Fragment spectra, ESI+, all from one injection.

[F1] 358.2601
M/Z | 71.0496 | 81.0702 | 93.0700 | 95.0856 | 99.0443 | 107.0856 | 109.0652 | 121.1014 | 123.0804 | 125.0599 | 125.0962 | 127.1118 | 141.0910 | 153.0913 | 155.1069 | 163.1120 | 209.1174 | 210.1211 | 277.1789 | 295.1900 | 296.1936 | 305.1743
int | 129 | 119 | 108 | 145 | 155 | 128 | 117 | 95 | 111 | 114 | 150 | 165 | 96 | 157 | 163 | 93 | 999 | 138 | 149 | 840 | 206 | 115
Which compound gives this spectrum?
Likely formula C19H32O5 ([M+NH4]+, ion C19H36NO5+). This scan alone may not settle the call. Estimated probability 0.78. RT = 2.8 min.
Peak assignments: 71.0496 C4H7O+ | 81.0702 C6H9+ | 93.0700 C7H9+ | 95.0856 C7H11+ | 99.0443 C5H7O2+ | 107.0856 C8H11+ | 109.0652 C7H9O+ | 121.1014 C9H13+ | 123.0804 C8H11O+ | 125.0599 C7H9O2+ | 125.0962 C8H13O+ | 127.1118 C8H15O+ | 141.0910 C8H13O2+ | 153.0913 C9H13O2+ | 155.1069 C9H15O2+ | 163.1120 C11H15O+ | 277.1789 C17H25O3+ | 295.1900 C17H27O4+

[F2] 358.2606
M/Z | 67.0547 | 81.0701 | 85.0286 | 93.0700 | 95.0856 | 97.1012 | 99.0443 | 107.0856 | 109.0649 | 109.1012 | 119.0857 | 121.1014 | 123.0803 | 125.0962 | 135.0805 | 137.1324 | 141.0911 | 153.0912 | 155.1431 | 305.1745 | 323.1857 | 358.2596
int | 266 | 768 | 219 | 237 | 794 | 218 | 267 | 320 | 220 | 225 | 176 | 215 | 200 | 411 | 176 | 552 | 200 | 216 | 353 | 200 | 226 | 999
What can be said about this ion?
Tentative composition C19H36NO5+. Estimated probability 0.74. RT = 2.9 min.
Peak assignments: 67.0547 C5H7+ | 81.0701 C6H9+ | 85.0286 C4H5O2+ | 93.0700 C7H9+ | 95.0856 C7H11+ | 97.1012 C7H13+ | 99.0443 C5H7O2+ | 107.0856 C8H11+ | 109.0649 C7H9O+ | 109.1012 C8H13+ | 119.0857 C9H11+ | 121.1014 C9H13+ | 123.0803 C8H11O+ | 125.0962 C8H13O+ | 135.0805 C9H11O+ | 137.1324 C10H17+ | 141.0911 C8H13O2+ | 153.0912 C9H13O2+ | 155.1431 C10H19O+ | 358.2596 precursor

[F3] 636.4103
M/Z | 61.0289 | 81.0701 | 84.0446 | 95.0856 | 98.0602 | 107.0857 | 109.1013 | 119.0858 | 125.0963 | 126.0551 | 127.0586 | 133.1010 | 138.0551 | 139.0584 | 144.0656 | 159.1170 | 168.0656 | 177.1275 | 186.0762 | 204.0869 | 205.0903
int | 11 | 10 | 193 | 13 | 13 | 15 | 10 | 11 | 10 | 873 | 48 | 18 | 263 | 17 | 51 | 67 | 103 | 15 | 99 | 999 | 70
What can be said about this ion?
Formula candidates: C35H58NO9+ (94% of fragment height). Small ions: 159.1170 C12H15+, 144.0656 C6H10NO3+, 84.0446 C4H6NO+. RT = 3.0 min

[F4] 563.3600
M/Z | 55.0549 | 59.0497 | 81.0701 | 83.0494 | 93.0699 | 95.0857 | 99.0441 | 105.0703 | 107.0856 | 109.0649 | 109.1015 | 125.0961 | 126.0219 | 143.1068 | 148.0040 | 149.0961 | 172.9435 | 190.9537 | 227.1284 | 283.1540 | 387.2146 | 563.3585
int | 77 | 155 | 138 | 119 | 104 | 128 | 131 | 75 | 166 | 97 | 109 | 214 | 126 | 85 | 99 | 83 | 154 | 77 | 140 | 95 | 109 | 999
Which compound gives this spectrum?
Small ions: 109.1015 C8H13+, 107.0856 C8H11+, 105.0703 C8H9+, 95.0857 C7H11+, 93.0699 C7H9+, 81.0701 C6H9+, 59.0497 C3H7O+, 55.0549 C4H7+. RT = 3.1 min

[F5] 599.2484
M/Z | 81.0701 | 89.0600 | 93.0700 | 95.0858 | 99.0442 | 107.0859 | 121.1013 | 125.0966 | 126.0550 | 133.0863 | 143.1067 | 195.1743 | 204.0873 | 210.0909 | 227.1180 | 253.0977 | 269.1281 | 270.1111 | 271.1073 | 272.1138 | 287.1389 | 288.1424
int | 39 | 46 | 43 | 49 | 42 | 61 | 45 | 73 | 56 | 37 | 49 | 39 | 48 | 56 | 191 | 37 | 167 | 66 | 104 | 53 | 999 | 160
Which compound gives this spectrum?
Tentative composition C33H35N4O7+. Estimated probability 0.74. RT = 3.1 min.
Peak assignments: 93.0700 C7H9+ | 95.0858 C7H11+ | 99.0442 C5H7O2+ | 107.0859 C8H11+ | 121.1013 C9H13+ | 125.0966 C8H13O+ | 126.0550 C6H8NO2+ | 143.1067 C8H15O2+ | 204.0873 C8H14NO5+ | 210.0909 C14H12NO+ | 227.1180 C14H15N2O+ | 269.1281 C16H17N2O2+ | 271.1073 C15H15N2O3+ | 272.1138 C12H18NO6+ | 287.1389 C16H19N2O3+

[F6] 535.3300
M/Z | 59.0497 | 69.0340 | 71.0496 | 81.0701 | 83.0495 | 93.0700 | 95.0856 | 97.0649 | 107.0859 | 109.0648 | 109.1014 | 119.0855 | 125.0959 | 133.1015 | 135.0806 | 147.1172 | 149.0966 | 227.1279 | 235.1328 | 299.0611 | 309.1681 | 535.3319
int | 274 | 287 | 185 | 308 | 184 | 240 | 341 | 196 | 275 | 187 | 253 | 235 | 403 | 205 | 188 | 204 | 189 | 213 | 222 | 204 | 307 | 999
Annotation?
Small ions: 147.1172 C11H15+, 133.1015 C10H13+, 119.0855 C9H11+, 109.1014 C8H13+, 107.0859 C8H11+, 95.0856 C7H11+, 93.0700 C7H9+, 81.0701 C6H9+, 59.0497 C3H7O+. RT = 3.1 min

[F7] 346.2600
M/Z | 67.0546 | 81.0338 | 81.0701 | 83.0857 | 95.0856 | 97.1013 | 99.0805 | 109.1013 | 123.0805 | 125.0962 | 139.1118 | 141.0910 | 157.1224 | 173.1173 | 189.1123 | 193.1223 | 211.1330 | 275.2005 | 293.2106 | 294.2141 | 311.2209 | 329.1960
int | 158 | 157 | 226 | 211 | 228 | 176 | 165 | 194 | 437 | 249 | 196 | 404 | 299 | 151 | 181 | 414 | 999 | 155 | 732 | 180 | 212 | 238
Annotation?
Likely formula C18H32O5 ([M+NH4]+, ion C18H36NO5+). Estimated probability 0.99. RT = 3.2 min.
Peak assignments: 67.0546 C5H7+ | 81.0338 C5H5O+ | 81.0701 C6H9+ | 83.0857 C6H11+ | 95.0856 C7H11+ | 97.1013 C7H13+ | 99.0805 C6H11O+ | 109.1013 C8H13+ | 123.0805 C8H11O+ | 125.0962 C8H13O+ | 139.1118 C9H15O+ | 141.0910 C8H13O2+ | 157.1224 C9H17O2+ | 173.1173 C9H17O3+ | 189.1123 C9H17O4+ | 275.2005 C18H27O2+ | 293.2106 C18H29O3+ | 311.2209 C18H31O4+

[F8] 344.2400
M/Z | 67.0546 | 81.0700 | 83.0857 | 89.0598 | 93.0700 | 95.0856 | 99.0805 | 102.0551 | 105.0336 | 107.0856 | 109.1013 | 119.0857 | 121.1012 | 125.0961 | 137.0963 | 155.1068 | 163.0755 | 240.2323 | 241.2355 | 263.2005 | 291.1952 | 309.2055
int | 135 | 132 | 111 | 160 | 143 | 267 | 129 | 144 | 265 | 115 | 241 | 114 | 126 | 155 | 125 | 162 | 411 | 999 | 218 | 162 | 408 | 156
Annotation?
Small ions: 121.1012 C9H13+, 119.0857 C9H11+, 109.1013 C8H13+, 107.0856 C8H11+, 102.0551 C4H8NO2+, 95.0856 C7H11+, 93.0700 C7H9+, 89.0598 C4H9O2+, 83.0857 C6H11+, 81.0700 C6H9+, 67.0546 C5H7+. RT = 3.3 min

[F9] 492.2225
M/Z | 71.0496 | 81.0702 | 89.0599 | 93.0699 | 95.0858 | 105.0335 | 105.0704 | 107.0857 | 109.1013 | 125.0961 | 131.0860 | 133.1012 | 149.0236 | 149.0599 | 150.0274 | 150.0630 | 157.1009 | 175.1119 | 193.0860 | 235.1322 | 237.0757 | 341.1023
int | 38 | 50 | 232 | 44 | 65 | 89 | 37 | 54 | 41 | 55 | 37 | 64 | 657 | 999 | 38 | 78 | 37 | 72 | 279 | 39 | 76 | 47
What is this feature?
Likely formula C25H30O9 ([M+NH4]+, ion C25H34NO9+). Estimated probability 0.80. RT = 3.3 min.
Peak assignments: 81.0702 C6H9+ | 89.0599 C4H9O2+ | 93.0699 C7H9+ | 95.0858 C7H11+ | 105.0335 C7H5O+ | 107.0857 C8H11+ | 109.1013 C8H13+ | 125.0961 C8H13O+ | 133.1012 C10H13+ | 149.0236 C8H5O3+ | 149.0599 C9H9O2+ | 175.1119 C12H15O+ | 193.0860 C11H13O3+ | 237.0757 C12H13O5+

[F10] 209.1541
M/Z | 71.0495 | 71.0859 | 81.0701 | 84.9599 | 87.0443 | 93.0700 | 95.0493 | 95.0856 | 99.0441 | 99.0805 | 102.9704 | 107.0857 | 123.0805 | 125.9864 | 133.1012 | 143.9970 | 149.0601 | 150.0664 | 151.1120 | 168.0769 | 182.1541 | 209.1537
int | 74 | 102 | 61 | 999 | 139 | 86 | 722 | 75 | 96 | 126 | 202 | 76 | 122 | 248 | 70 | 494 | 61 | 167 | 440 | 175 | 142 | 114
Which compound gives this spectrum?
Likely formula C13H20O2 ([M+H]+, ion C13H21O2+). Some main peaks are unassigned, so the spectrum may be mixed. RT = 3.3 min

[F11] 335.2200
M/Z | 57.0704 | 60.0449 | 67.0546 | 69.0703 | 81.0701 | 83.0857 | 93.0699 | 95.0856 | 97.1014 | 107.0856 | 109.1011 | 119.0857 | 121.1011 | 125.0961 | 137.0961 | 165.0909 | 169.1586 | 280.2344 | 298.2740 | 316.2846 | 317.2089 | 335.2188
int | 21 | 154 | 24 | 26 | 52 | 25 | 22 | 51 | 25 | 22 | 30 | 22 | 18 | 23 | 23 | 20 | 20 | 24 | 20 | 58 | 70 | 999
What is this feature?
Losses from the precursor: H2O to 317.2089. Small ions: 121.1011 C9H13+, 119.0857 C9H11+, 109.1011 C8H13+, 107.0856 C8H11+, 97.1014 C7H13+, 95.0856 C7H11+, 93.0699 C7H9+, 83.0857 C6H11+, 81.0701 C6H9+, 69.0703 C5H9+, 67.0546 C5H7+, 60.0449 C2H6NO+, 57.0704 C4H9+. RT = 3.4 min

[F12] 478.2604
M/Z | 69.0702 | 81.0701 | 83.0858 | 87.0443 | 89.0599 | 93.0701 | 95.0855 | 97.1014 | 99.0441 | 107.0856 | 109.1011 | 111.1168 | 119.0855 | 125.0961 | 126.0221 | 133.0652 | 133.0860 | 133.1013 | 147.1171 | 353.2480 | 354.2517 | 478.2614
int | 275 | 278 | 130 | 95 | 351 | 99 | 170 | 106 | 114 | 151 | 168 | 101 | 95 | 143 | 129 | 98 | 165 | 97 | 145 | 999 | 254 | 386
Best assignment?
Tentative composition C26H40NO5S+. This spectrum alone may not be enough to confirm it. Estimated probability 0.61. RT = 3.5 min.
Peak assignments: 69.0702 C5H9+ | 81.0701 C6H9+ | 83.0858 C6H11+ | 87.0443 C4H7O2+ | 93.0701 C7H9+ | 95.0855 C7H11+ | 97.1014 C7H13+ | 99.0441 C5H7O2+ | 107.0856 C8H11+ | 109.1011 C8H13+ | 111.1168 C8H15+ | 119.0855 C9H11+ | 125.0961 C8H13O+ | 126.0221 C2H8NO3S+ | 133.0652 C9H9O+ | 133.1013 C10H13+ | 147.1171 C11H15+ | 353.2480 C24H33O2+ | 478.2614 precursor

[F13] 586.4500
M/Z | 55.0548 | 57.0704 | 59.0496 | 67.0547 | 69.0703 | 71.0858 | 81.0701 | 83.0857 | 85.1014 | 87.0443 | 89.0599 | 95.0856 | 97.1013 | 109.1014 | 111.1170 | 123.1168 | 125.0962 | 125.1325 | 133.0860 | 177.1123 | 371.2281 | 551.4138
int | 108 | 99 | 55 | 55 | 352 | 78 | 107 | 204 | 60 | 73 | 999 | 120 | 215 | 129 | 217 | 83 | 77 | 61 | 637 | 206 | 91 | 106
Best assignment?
Tentatively CCCCCCCCCCCOCCOCCOCCOCCOCCOCCOCCOCCOCCO or a related isomer (C29H60O10, [M+NH4]+). Estimated probability 0.52. RT = 3.5 min.
Peak assignments: 55.0548 C4H7+ | 57.0704 C4H9+ | 59.0496 C3H7O+ | 67.0547 C5H7+ | 69.0703 C5H9+ | 71.0858 C5H11+ | 81.0701 C6H9+ | 83.0857 C6H11+ | 85.1014 C6H13+ | 87.0443 C4H7O2+ | 89.0599 C4H9O2+ | 95.0856 C7H11+ | 97.1013 C7H13+ | 109.1014 C8H13+ | 111.1170 C8H15+ | 123.1168 C9H15+ | 125.0962 C8H13O+ | 125.1325 C9H17+ | 133.0860 C6H13O3+ | 177.1123 C8H17O4+ | 371.2281 C16H35O9+ | 551.4138 C29H59O9+
Possible structures for C29H60O10 [M+NH4]+ (probability): 0.11 CCCCCCCCCCCC(O)COCCOCCOCCOCCOCCOCCOCCOCCO (in silico) | 0.05 CCCCCCCCCCCOCCOCCOCCOCCOCCOCCOCCOCCOCCO | 0.84 something else

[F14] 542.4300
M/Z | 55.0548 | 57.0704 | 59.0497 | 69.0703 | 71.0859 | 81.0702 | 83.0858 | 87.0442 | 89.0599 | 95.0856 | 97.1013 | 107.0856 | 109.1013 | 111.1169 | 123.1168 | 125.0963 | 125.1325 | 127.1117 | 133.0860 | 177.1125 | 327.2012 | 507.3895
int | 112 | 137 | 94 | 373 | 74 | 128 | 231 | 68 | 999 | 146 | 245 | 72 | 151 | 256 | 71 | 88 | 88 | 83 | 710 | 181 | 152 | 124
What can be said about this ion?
Likely formula C27H56O9 ([M+NH4]+, ion C27H60NO9+). Estimated probability 0.96. RT = 3.5 min.
Peak assignments: 55.0548 C4H7+ | 57.0704 C4H9+ | 59.0497 C3H7O+ | 69.0703 C5H9+ | 71.0859 C5H11+ | 81.0702 C6H9+ | 83.0858 C6H11+ | 87.0442 C4H7O2+ | 89.0599 C4H9O2+ | 95.0856 C7H11+ | 97.1013 C7H13+ | 107.0856 C8H11+ | 109.1013 C8H13+ | 111.1169 C8H15+ | 123.1168 C9H15+ | 125.0963 C8H13O+ | 125.1325 C9H17+ | 127.1117 C8H15O+ | 133.0860 C6H13O3+ | 177.1125 C8H17O4+ | 327.2012 C14H31O8+ | 507.3895 C27H55O8+
Possible structures for C27H56O9 [M+NH4]+ (probability): 0.09 CCCCCCCCCCCC(O)COCCOCCOCCOCCOCCOCCOCCO (in silico) | 0.05 CCCCCCCCCCCCOCOCCOCCOCCOCCOCCOCCOCCO | 0.86 something else

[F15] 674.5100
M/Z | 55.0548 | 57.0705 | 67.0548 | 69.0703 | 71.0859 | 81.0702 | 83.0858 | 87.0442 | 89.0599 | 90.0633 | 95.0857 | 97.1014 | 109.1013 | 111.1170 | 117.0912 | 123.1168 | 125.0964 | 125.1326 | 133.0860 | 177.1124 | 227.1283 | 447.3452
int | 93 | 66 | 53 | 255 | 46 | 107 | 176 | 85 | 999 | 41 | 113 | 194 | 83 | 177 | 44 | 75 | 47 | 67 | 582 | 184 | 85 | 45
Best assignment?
Tentatively CCCCCCCCCCCOCCOCCOCCOCCOCCOCCOCCOCCOCCOCCOCCO or a related isomer (C33H68O12, [M+NH4]+). Estimated probability 0.52. RT = 3.6 min.
Peak assignments: 55.0548 C4H7+ | 57.0705 C4H9+ | 67.0548 C5H7+ | 69.0703 C5H9+ | 71.0859 C5H11+ | 81.0702 C6H9+ | 83.0858 C6H11+ | 87.0442 C4H7O2+ | 89.0599 C4H9O2+ | 95.0857 C7H11+ | 97.1014 C7H13+ | 109.1013 C8H13+ | 111.1170 C8H15+ | 117.0912 C6H13O2+ | 123.1168 C9H15+ | 125.0964 C8H13O+ | 125.1326 C9H17+ | 133.0860 C6H13O3+ | 177.1124 C8H17O4+ | 227.1283 C12H19O4+

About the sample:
Species: Homo sapiens
Mass spectrometer: Q Exactive
Material: feces
Time: day 0
Extract: ethanol-water (9:1)
Method: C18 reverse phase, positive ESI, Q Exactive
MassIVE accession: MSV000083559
